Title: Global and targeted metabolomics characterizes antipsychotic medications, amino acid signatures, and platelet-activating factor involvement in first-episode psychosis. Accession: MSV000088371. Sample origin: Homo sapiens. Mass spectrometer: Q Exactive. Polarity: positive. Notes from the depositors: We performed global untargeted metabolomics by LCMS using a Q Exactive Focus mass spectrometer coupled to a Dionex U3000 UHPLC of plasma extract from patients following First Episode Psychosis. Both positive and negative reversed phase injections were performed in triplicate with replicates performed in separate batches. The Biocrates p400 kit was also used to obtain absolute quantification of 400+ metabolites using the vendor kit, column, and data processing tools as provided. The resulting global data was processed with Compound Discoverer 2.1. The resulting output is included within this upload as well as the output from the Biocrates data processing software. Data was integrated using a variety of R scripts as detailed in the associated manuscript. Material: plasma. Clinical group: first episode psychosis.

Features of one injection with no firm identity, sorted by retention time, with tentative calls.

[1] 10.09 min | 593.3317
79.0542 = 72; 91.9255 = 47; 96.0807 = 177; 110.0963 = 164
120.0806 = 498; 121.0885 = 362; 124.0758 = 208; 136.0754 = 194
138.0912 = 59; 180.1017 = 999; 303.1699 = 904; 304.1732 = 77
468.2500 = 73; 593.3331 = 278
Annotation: Tentatively Urobilinogen, CCC1=C(C)C(Cc2[nH]c(Cc3[nH]c(CC4NC(=O)C(C)=C4CC)c(C)c3CCC(=O)O)c(CCC(=O)O)c2C)NC1=O (C33H44N4O6, [M+H]+). (p = 0.67).
Peaks:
m/z 79.0542 C6H7+
m/z 96.0807 C6H10N+
m/z 110.0963 C7H12N+
m/z 120.0806 C8H10N+
m/z 121.0885 C8H11N+•
m/z 124.0758 C7H10NO+
m/z 136.0754 C8H10NO+
m/z 138.0912 C8H12NO+
m/z 180.1017 C10H14NO2+
m/z 303.1699 C17H23N2O3+
m/z 468.2500 C26H34N3O5+
m/z 593.3331 precursor
Ranked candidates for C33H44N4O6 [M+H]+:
Urobilinogen, CCC1=C(C)C(Cc2[nH]c(Cc3[nH]c(CC4NC(=O)C(C)=C4CC)c(C)c3CCC(=O)O)c(CCC(=O)O)c2C)NC1=O, p=67%
CCC1=C(C)C(Cc2[nH]c(Cc3[nH]c(CC4NC(=O)C(CC)=C4C)c(C)c3CCC(=O)O)c(CCC(=O)O)c2C)NC1=O, p=6%
none of these, p=27%

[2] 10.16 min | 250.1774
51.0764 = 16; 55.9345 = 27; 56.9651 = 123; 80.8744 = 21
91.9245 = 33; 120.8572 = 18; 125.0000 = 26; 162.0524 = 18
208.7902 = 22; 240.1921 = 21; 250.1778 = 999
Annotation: Ion formula C13H25NNaO2+; adduct and structure open. Another ion of the same compound would help confirm this.

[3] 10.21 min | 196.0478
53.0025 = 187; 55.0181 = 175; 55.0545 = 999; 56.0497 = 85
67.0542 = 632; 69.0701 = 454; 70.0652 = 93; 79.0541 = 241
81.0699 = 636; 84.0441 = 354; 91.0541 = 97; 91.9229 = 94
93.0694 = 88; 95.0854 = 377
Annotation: Low-mass fragments fit 91.0541 C7H7+, 84.0441 C4H6NO+, 56.0497 C3H6N+, 55.0181 C3H3O+. No formula scored well. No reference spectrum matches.

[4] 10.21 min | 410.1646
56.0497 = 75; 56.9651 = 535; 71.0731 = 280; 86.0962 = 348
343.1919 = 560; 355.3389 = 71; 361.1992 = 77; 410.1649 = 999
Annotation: Low-mass fragments fit 86.0962 C5H12N+, 56.0497 C3H6N+. No formula scored well. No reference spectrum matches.

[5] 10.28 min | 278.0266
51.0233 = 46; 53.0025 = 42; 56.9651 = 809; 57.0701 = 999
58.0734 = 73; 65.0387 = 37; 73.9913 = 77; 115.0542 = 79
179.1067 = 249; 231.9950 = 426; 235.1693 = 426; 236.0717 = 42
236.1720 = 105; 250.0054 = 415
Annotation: Low-mass fragments fit 57.0701 C4H9+. No formula scored well. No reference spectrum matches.

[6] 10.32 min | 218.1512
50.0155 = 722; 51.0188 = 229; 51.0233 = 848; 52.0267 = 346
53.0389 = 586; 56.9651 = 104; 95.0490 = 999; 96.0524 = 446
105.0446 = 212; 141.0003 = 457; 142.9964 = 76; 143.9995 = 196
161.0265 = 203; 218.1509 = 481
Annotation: Best ion formula, uncertain: C12H21NNaO+. Another ion of the same compound would help confirm this. (p = 0.79).
Peaks:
m/z 50.0155 C4H2+•
m/z 51.0233 C4H3+
m/z 53.0389 C4H5+
m/z 95.0490 C6H7O+
m/z 218.1509 precursor

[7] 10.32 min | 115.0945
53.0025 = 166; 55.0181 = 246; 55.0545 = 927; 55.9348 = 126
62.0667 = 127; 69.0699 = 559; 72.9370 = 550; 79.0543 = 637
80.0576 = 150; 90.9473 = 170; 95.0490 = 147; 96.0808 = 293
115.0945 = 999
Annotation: Tentatively Caprolactam, OC1=NCCCCC1 (C6H11NO, [M+H]+). The selected precursor is its M+1 isotope peak. (p = 0.67)

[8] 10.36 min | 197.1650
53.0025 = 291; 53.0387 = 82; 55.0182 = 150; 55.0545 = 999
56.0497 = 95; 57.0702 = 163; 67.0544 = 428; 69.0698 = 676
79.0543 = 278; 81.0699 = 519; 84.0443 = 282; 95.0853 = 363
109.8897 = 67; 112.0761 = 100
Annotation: Best ion formula, uncertain: C11H21N2O+. (p = 0.88).
Peaks:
m/z 53.0025 C3HO+
m/z 53.0387 C4H5+
m/z 55.0182 C3H3O+
m/z 55.0545 C4H7+
m/z 56.0497 C3H6N+
m/z 57.0702 C4H9+
m/z 67.0544 C5H7+
m/z 69.0698 C5H9+
m/z 79.0543 C6H7+
m/z 81.0699 C6H9+
m/z 84.0443 C4H6NO+
m/z 95.0853 C7H11+
m/z 112.0761 C6H10NO+

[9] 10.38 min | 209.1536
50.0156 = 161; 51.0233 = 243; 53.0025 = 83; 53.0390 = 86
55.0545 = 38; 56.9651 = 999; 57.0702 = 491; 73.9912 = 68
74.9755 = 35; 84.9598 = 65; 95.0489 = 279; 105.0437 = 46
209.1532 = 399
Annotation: Low-mass fragments fit 57.0702 C4H9+, 53.0390 C4H5+, 51.0233 C4H3+. No formula scored well. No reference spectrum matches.

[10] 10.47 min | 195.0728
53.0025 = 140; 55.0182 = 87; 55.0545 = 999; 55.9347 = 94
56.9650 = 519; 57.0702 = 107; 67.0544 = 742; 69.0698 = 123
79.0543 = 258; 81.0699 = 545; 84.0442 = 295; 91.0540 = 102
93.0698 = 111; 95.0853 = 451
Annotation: Low-mass fragments fit 84.0442 C4H6NO+, 69.0698 C5H9+, 67.0544 C5H7+, 57.0702 C4H9+, 55.0545 C4H7+, 55.0182 C3H3O+. No formula scored well. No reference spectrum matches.

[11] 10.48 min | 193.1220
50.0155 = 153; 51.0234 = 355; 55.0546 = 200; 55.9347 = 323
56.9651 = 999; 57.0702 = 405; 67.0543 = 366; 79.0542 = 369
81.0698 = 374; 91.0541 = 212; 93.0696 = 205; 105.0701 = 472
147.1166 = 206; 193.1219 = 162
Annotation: Neutral losses: CH2O2 to 147.1166. Low-mass fragments fit 147.1166 C11H15+, 105.0701 C8H9+, 93.0696 C7H9+, 91.0541 C7H7+, 81.0698 C6H9+, 79.0542 C6H7+, 67.0543 C5H7+, 57.0702 C4H9+, 55.0546 C4H7+, 51.0234 C4H3+. No formula scored well. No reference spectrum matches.

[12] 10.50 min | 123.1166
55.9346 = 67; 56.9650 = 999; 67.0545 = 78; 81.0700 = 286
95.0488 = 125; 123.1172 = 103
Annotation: Best ion formula, uncertain: C9H15+. The call may need more than this one scan. Some main peaks are unassigned, so the spectrum may be mixed.

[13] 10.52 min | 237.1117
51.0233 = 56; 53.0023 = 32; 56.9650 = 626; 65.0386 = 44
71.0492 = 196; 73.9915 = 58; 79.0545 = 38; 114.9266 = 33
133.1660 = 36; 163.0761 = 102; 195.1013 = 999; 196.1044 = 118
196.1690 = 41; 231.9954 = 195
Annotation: Likely formula C13H16O4 ([M+H]+, ion C13H17O4+). (p = 0.81).
Peaks:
m/z 51.0233 C4H3+
m/z 65.0386 C5H5+
m/z 71.0492 C4H7O+
m/z 163.0761 C10H11O2+
m/z 195.1013 C11H15O3+

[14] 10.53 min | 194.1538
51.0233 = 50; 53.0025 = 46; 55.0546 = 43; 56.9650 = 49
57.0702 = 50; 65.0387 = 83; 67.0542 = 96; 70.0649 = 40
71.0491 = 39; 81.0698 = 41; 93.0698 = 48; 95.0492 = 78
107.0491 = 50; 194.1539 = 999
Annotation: Best ion formula, uncertain: C12H20NO+. (p = 0.71).
Peaks:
m/z 51.0233 C4H3+
m/z 53.0025 C3HO+
m/z 55.0546 C4H7+
m/z 57.0702 C4H9+
m/z 65.0387 C5H5+
m/z 67.0542 C5H7+
m/z 70.0649 C4H8N+
m/z 71.0491 C4H7O+
m/z 81.0698 C6H9+
m/z 93.0698 C7H9+
m/z 95.0492 C6H7O+
m/z 107.0491 C7H7O+
m/z 194.1539 precursor
Ranked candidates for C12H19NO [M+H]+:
1-azatricyclo[7.3.1.05,13]tridecan-2-one, O=C1CCC2CCCC3CCCN1C32, p=21%
none of these, p=79%

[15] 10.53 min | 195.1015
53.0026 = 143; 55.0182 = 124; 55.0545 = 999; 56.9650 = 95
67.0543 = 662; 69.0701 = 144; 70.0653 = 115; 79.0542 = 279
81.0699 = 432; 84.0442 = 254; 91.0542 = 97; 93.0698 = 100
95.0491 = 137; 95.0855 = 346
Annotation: Low-mass fragments fit 95.0855 C7H11+, 93.0698 C7H9+, 91.0542 C7H7+, 81.0699 C6H9+, 79.0542 C6H7+, 70.0653 C4H8N+, 69.0701 C5H9+, 67.0543 C5H7+, 55.0545 C4H7+, 55.0182 C3H3O+. No formula scored well. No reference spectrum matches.

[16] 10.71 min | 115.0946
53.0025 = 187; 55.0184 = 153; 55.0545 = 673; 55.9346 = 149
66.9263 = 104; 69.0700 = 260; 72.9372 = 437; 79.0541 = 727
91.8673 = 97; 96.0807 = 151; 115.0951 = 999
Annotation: Tentatively Caprolactam, OC1=NCCCCC1 (C6H11NO, [M+H]+). The selected precursor is its M+1 isotope peak. (p = 0.66)

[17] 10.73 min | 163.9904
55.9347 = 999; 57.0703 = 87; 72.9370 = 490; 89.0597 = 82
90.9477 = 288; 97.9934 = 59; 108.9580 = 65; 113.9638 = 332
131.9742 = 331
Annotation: Reads as inorganic or metal-containing ion. (p = 0.80)

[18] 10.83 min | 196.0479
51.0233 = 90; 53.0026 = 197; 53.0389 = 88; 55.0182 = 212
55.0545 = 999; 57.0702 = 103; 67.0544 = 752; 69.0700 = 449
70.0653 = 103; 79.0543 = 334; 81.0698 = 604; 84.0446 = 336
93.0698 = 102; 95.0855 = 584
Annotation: Low-mass fragments fit 84.0446 C4H6NO+, 55.0182 C3H3O+, 53.0389 C4H5+, 51.0233 C4H3+. No formula scored well. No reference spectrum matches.

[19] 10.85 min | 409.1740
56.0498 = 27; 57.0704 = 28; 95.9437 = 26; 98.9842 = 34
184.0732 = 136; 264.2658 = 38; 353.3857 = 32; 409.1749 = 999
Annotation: Low-mass fragments fit 57.0704 C4H9+, 56.0498 C3H6N+. No formula scored well. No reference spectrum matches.

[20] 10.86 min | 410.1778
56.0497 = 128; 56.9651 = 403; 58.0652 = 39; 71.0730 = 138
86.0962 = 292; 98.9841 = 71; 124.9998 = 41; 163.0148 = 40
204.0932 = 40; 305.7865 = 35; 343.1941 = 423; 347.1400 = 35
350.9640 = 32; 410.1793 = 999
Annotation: Low-mass fragments fit 86.0962 C5H12N+, 58.0652 C3H8N+, 56.0497 C3H6N+. No formula scored well. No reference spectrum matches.

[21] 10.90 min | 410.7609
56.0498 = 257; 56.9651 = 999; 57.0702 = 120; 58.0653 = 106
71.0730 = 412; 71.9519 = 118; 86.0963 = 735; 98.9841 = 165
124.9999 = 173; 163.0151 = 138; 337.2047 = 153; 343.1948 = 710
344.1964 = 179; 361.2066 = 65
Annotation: Low-mass fragments fit 86.0963 C5H12N+, 58.0653 C3H8N+, 57.0702 C4H9+, 56.0498 C3H6N+. No formula scored well. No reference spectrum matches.

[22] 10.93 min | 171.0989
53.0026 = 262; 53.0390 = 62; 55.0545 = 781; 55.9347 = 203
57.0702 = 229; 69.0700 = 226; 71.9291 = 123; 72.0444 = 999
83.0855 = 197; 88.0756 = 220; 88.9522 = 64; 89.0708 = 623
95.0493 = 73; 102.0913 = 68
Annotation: Low-mass fragments fit 95.0493 C6H7O+, 57.0702 C4H9+. No formula scored well. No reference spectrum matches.

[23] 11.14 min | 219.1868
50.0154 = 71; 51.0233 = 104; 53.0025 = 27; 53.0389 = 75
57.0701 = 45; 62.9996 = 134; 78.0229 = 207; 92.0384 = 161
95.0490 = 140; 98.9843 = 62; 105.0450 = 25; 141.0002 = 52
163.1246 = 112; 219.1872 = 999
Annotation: Likely Tributylphosphine oxide, CCCCP(=O)(CCCC)CCCC (C12H27OP, [M+H]+). (p = 0.78).
Peaks:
m/z 62.9996 CH4OP+
m/z 163.1246 C8H20OP+ (*P(=O)(CCCC)CCCC)
m/z 219.1872 precursor
Ranked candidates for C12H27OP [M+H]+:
Tributylphosphine oxide, CCCCP(=O)(CCCC)CCCC, p=78%
1-[bis(2-methylpropyl)phosphoryl]-2-methylpropane, CC(C)CP(=O)(CC(C)C)CC(C)C, p=6%
none of these, p=16%

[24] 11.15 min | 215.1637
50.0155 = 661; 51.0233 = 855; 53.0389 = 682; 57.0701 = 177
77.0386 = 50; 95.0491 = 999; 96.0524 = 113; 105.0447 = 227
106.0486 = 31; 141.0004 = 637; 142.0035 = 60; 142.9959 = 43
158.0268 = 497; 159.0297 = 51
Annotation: Best ion formula, uncertain: C12H23O3+. The call may need more than this one scan. (p = 0.59).
Peaks:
m/z 50.0155 C4H2+•
m/z 51.0233 C4H3+
m/z 53.0389 C4H5+
m/z 57.0701 C4H9+
m/z 77.0386 C6H5+
m/z 95.0491 C6H7O+

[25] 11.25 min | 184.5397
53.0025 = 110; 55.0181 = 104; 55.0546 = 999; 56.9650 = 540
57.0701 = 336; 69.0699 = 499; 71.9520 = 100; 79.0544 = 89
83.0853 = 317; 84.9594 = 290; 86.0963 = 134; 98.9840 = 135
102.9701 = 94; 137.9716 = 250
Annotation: No formula scored well. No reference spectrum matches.

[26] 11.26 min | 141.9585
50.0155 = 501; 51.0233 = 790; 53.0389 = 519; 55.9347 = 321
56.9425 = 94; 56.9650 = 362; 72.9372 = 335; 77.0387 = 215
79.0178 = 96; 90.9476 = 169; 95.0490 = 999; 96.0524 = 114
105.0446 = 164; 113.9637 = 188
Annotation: Probably not a sample metabolite as such: iron adduct ion, FeC3H4NO2+. (p = 0.97)

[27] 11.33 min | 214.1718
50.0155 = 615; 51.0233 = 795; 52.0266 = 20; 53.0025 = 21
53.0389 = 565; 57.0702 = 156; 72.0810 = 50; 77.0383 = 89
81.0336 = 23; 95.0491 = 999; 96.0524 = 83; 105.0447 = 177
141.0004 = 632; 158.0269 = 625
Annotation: No formula scored well. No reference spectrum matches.

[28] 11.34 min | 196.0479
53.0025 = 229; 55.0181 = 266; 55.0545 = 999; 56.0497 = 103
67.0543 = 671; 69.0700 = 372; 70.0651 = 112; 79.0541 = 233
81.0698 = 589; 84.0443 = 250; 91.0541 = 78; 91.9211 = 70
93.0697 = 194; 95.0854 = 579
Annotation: Low-mass fragments fit 91.0541 C7H7+, 84.0443 C4H6NO+, 56.0497 C3H6N+, 55.0181 C3H3O+. No formula scored well. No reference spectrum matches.

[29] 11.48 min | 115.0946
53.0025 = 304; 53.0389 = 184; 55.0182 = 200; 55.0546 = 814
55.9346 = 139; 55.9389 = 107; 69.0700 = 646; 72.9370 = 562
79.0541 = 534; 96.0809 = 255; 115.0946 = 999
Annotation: Tentatively Caprolactam, OC1=NCCCCC1 (C6H11NO, [M+H]+). The selected precursor is its M+1 isotope peak. (p = 0.67)
